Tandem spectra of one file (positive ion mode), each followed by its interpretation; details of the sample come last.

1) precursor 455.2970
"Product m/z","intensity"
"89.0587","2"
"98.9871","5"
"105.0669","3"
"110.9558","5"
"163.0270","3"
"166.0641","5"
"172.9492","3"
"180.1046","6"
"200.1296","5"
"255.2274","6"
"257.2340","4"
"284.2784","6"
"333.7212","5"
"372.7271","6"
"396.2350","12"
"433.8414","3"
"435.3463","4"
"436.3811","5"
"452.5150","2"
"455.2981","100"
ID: Tentative composition C23H44NaO7+. Another ion of the same compound would help confirm this. tR 448 s.

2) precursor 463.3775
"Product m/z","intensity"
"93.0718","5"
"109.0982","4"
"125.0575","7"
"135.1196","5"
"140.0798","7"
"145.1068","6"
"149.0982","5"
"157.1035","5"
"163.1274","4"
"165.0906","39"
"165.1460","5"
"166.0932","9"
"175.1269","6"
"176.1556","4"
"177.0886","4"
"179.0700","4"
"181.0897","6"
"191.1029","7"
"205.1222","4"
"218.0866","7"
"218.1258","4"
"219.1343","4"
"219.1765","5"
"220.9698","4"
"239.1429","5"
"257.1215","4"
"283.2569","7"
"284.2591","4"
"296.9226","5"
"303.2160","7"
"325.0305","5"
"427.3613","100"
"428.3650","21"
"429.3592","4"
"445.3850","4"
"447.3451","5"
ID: Tentative composition C29H51O4+. tR 447 s.

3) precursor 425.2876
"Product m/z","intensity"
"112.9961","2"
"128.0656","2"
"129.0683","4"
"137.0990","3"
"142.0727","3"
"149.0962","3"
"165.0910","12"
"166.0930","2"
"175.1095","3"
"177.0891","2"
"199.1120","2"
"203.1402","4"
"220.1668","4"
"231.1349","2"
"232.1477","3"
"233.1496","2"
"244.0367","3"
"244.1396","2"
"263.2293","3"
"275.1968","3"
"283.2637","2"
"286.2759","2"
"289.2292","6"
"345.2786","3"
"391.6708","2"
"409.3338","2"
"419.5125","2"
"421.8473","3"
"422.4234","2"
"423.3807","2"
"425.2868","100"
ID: Tentative composition C22H42NaO6+. This scan alone may not settle the call. tR 449 s.

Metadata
Species: Homo sapiens
Instrument: maXis impact HD
Sample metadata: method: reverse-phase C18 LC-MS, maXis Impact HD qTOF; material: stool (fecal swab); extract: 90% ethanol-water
Data set: American Gut Phase 1 - Metabolomics
MassIVE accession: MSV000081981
